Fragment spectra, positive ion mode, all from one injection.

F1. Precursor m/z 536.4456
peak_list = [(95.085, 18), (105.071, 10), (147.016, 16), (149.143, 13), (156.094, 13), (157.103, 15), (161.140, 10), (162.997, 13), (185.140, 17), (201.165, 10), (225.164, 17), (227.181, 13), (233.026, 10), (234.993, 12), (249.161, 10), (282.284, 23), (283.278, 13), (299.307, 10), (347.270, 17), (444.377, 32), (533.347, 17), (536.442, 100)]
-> Small ions: 161.140 C6H17N4O+, 95.085 C7H11+. No confident formula. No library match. tR 10.1 min.

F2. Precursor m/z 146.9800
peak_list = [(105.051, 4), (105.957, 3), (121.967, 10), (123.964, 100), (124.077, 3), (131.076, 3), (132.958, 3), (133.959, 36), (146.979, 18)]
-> Likely inorganic or metal-containing ion. (p = 0.80). tR 10.1 min.

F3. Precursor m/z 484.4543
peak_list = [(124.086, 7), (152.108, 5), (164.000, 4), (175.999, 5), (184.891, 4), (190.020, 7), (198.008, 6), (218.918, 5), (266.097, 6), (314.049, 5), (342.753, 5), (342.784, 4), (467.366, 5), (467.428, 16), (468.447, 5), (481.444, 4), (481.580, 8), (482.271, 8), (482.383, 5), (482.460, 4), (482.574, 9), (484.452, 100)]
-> Mass differences fit NH3 to 467.428. Small ions: 124.086 C6H10N3+. No confident formula. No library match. tR 9.9 min.

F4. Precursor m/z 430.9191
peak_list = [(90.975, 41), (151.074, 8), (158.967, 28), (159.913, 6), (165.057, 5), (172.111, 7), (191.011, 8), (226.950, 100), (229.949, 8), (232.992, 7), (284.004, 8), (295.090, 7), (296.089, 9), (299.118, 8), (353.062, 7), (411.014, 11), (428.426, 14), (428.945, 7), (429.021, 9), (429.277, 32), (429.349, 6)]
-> Likely inorganic or metal-containing ion. (p = 0.80). tR 10.1 min.

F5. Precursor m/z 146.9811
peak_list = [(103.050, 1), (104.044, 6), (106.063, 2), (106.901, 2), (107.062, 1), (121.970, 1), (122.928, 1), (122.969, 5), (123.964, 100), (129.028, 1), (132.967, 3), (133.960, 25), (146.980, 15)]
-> Likely inorganic or metal-containing ion. (p = 0.80). tR 10.3 min.

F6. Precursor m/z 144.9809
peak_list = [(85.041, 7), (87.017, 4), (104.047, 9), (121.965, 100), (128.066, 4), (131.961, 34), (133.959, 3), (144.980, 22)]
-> Ion formula probably C2H7ClO3P+. This scan alone may not settle the call. Some main peaks are unassigned, so the spectrum may be mixed. tR 9.8 min.

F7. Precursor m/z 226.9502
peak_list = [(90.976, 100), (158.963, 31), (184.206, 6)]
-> Likely salt cluster ion: C3HO4F3Na3+. This scan alone may not settle the call. (p = 0.95). tR 10.2 min.

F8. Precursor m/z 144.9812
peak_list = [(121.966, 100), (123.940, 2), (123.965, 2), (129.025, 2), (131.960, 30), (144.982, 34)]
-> Likely inorganic or metal-containing ion. (p = 0.80). tR 9.8 min.

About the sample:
Sample origin: Homo sapiens
Instrument: maXis
Study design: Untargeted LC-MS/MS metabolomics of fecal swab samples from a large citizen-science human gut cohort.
Clinical group: unhealthy (not otherwise specified)
Extract: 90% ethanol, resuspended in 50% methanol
Material: feces
Title: AmericanGut3K dataset
